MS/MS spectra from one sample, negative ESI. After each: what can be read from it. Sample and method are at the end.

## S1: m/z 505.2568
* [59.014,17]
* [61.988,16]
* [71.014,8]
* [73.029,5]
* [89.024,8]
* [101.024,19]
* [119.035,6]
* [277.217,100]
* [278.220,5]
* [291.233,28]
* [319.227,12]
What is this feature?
By mass alone: 101.024 C4H5O3-, 89.024 C3H5O3-, 73.029 C3H5O2-, 71.014 C3H3O2-, 59.014 C2H3O2-. Collision energy 27.5.

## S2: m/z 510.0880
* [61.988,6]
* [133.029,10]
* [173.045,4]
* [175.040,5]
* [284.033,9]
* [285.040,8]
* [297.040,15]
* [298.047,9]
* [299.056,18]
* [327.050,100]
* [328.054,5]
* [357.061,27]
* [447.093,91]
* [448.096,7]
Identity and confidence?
Best ion formula, uncertain: C21H20NO14-. Collision energy 27.5.

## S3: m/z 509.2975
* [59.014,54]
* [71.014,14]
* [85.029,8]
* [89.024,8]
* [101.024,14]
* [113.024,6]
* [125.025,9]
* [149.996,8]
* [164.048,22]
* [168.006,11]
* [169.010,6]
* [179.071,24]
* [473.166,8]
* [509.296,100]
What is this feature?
Likely formula C24H46O11 ([M-H]-, ion C24H45O11-). Collision energy 27.5.
Assigned peaks: m/z 59.014 C2H3O2-; m/z 71.014 C3H3O2-; m/z 85.029 C4H5O2-; m/z 89.024 C3H5O3-; m/z 101.024 C4H5O3-; m/z 113.024 C5H5O3-; m/z 125.025 C6H5O3-; m/z 164.048 C9H8O3-•; m/z 168.006 C7H4O5-•; m/z 179.071 C10H11O3-; m/z 509.296 C24H45O11- precursor

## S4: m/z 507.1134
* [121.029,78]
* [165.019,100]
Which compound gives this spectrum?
Best ion formula, uncertain: C23H23O13-. Collision energy 27.5.
Assigned peaks: m/z 121.029 C7H5O2-; m/z 165.019 C8H5O4-

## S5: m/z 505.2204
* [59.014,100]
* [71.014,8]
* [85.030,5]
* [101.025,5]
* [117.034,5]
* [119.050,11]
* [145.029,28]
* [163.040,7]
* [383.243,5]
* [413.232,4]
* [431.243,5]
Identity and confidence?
By mass alone: 85.030 C4H5O2-, 71.014 C3H3O2-, 59.014 C2H3O2-. Collision energy 27.5.

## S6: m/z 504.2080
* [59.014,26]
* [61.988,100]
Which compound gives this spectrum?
Tentative formulas, best first: C22H34NO12-, score 0.66. By mass alone: 59.014 C2H3O2-. Collision energy 27.5.

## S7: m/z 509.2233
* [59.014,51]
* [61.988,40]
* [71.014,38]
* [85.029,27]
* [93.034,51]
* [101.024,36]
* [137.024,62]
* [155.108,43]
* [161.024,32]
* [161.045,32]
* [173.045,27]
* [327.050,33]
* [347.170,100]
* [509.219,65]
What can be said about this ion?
Tentative formulas, best first: C27H33N4O4S-, score 0.12. Precursor loses C6H10O5 to 347.170. By mass alone: 137.024 C7H5O3-, 101.024 C4H5O3-, 93.034 C6H5O-, 85.029 C4H5O2-, 71.014 C3H3O2-, 59.014 C2H3O2-. Collision energy 27.5.

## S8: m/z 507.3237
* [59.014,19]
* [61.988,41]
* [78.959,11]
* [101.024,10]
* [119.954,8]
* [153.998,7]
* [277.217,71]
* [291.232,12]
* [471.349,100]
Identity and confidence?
Precursor loses HCl to 471.349. By mass alone: 101.024 C4H5O3-, 59.014 C2H3O2-. Collision energy 27.5.

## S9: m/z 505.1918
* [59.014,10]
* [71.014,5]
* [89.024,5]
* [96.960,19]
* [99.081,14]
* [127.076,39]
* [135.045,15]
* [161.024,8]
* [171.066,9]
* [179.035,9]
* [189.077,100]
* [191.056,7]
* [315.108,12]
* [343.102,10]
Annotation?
By mass alone: 127.076 C7H11O2-, 99.081 C6H11O-, 71.014 C3H3O2-, 59.014 C2H3O2-. Collision energy 27.5.

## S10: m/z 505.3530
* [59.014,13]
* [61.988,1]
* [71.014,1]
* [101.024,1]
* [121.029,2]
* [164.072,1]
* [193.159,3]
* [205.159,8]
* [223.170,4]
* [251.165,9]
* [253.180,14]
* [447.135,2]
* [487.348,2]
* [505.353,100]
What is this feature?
By mass alone: 121.029 C7H5O2-, 101.024 C4H5O3-, 71.014 C3H3O2-, 59.014 C2H3O2-. Collision energy 27.5.

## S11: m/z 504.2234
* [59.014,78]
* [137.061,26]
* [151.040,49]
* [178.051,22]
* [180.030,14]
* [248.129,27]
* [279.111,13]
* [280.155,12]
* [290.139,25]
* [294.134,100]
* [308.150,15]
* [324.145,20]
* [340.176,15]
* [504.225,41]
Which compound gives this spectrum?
By mass alone: 59.014 C2H3O2-. Collision energy 27.5.

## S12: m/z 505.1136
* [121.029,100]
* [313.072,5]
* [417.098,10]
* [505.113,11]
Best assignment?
Best ion formula, uncertain: C27H21O10-. Collision energy 27.5.
Assigned peaks: m/z 121.029 C7H5O2-; m/z 313.072 C17H13O6-; m/z 417.098 C24H17O7-; m/z 505.113 C27H21O10- precursor

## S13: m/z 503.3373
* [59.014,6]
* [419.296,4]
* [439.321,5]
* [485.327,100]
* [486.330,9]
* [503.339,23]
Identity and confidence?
Ion formula C30H47O6-; adduct and structure open. Collision energy 27.5.

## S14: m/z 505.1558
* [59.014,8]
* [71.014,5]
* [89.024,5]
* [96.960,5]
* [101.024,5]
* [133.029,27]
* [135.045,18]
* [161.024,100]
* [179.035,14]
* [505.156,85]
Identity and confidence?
[M-H]- of C21H30O14; a weak lead is hebitol II, O=C(C=Cc1ccc(O)c(O)c1)OCC1OC(OCC(O)C(O)C(O)C(O)CO)C(O)C(O)C1O or something close to it. Class: Fatty Acyls. Collision energy 27.5.
Assigned peaks: m/z 59.014 C2H3O2-; m/z 71.014 C3H3O2-; m/z 89.024 C3H5O3-; m/z 101.024 C4H5O3-; m/z 133.029 C8H5O2-; m/z 135.045 C8H7O2-; m/z 161.024 C9H5O3-; m/z 179.035 C9H7O4-; m/z 505.156 C21H29O14- precursor
Ranked candidates for C21H30O14 [M-H]-: hebitol II, O=C(C=Cc1ccc(O)c(O)c1)OCC1OC(OCC(O)C(O)C(O)C(O)CO)C(O)C(O)C1O: 39%; none of these: 61%

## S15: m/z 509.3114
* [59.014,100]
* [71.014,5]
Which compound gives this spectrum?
Likely formula C28H46O8 ([M-H]-, ion C28H45O8-). Collision energy 27.5.
Assigned peaks: m/z 59.014 C2H3O2-; m/z 71.014 C3H3O2-

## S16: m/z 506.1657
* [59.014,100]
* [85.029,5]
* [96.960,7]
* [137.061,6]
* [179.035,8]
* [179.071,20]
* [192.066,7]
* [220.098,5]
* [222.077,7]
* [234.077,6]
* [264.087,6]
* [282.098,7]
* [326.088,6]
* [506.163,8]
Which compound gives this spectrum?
By mass alone: 85.029 C4H5O2-, 59.014 C2H3O2-. Collision energy 27.5.

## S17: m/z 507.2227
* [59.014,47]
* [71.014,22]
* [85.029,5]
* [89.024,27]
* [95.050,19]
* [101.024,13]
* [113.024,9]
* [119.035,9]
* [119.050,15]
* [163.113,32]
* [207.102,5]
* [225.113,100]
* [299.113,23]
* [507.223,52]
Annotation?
By mass alone: 119.050 C8H7O-, 113.024 C5H5O3-, 101.024 C4H5O3-, 95.050 C6H7O-, 89.024 C3H5O3-, 71.014 C3H3O2-, 59.014 C2H3O2-. Collision energy 27.5.

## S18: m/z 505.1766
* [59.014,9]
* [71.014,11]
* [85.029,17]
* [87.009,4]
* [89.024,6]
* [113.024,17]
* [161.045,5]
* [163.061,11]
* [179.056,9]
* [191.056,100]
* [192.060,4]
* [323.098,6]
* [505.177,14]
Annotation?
Best ion formula, uncertain: C18H33O16-. Collision energy 27.5.
Assigned peaks: m/z 59.014 C2H3O2-; m/z 71.014 C3H3O2-; m/z 85.029 C4H5O2-; m/z 87.009 C3H3O3-; m/z 89.024 C3H5O3-; m/z 113.024 C5H5O3-; m/z 161.045 C6H9O5-; m/z 163.061 C6H11O5-; m/z 179.056 C6H11O6-; m/z 191.056 C7H11O6-; m/z 505.177 C18H33O16- precursor

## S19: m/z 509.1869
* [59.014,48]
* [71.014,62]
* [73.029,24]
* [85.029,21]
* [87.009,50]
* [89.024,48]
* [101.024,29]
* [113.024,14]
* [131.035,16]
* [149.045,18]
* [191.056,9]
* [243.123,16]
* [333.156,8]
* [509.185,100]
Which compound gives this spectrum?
Precursor loses C6H8O6 to 333.156. By mass alone: 113.024 C5H5O3-, 101.024 C4H5O3-, 89.024 C3H5O3-, 87.009 C3H3O3-, 85.029 C4H5O2-, 73.029 C3H5O2-, 71.014 C3H3O2-, 59.014 C2H3O2-. Collision energy 27.5.

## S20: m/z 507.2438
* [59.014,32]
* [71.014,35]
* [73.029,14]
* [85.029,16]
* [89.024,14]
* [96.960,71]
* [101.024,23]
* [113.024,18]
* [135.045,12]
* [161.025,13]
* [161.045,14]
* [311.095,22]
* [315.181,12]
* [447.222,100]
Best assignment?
Likely formula C21H36O10 ([M+CH3COO]-, ion C23H39O12-). Collision energy 27.5.

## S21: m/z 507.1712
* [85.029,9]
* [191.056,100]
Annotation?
Best ion formula, uncertain: C21H31O14-. Collision energy 27.5.
Assigned peaks: m/z 85.029 C4H5O2-; m/z 191.056 C7H11O6-

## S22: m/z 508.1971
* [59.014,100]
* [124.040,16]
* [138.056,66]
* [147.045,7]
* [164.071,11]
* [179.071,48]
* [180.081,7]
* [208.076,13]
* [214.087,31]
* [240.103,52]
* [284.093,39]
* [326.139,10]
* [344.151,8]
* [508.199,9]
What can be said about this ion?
Tentative formulas, best first: C20H34N3O10S-, score 0.32. By mass alone: 138.056 C7H8NO2-, 124.040 C6H6NO2-, 59.014 C2H3O2-. Collision energy 27.5.

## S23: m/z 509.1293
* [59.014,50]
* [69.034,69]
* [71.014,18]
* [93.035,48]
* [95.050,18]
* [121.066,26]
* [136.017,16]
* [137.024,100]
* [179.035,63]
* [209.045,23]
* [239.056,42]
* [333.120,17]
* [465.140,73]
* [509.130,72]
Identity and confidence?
Likely formula C23H26O13 ([M-H]-, ion C23H25O13-). Collision energy 27.5.
Assigned peaks: m/z 59.014 C2H3O2-; m/z 69.034 C4H5O-; m/z 71.014 C3H3O2-; m/z 93.035 C6H5O-; m/z 95.050 C6H7O-; m/z 121.066 C8H9O-; m/z 136.017 C7H4O3-•; m/z 137.024 C7H5O3-; m/z 179.035 C9H7O4-; m/z 509.130 C23H25O13- precursor

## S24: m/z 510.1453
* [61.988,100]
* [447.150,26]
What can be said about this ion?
Tentative formulas, best first: C23H30NO8P2-, score 0.57. Collision energy 27.5.

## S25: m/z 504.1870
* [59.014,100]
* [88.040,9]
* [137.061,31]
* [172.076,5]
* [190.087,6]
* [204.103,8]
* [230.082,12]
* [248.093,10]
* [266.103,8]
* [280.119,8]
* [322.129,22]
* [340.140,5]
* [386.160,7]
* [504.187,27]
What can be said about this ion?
By mass alone: 88.040 C3H6NO2-, 59.014 C2H3O2-. Collision energy 27.5.

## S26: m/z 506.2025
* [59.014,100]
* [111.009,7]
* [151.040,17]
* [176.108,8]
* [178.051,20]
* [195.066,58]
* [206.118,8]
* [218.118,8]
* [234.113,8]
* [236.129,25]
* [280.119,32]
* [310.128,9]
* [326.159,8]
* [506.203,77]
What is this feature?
By mass alone: 111.009 C5H3O3-, 59.014 C2H3O2-. Collision energy 27.5.

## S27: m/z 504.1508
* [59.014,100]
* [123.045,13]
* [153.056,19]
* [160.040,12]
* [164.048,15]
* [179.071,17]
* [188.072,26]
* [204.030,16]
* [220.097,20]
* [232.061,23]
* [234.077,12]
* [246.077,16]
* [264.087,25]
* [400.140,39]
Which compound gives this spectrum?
By mass alone: 153.056 C8H9O3-, 123.045 C7H7O2-, 59.014 C2H3O2-. Collision energy 27.5.

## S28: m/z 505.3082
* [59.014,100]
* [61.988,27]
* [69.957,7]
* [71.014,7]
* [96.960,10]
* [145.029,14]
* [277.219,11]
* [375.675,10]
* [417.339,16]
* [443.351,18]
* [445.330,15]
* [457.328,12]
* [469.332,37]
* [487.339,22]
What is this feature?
Precursor loses HCl to 469.332. By mass alone: 71.014 C3H3O2-, 59.014 C2H3O2-. Collision energy 27.5.

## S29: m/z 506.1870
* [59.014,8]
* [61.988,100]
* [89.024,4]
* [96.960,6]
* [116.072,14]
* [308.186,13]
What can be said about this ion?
By mass alone: 116.072 C5H10NO2-, 59.014 C2H3O2-. Collision energy 27.5.

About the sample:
Source given for the study: Osmanthus fragrans
MS platform: Q Exactive
Study: Reference metabolome of Osmanthus fragrans, several tissues, redundant spectra removed
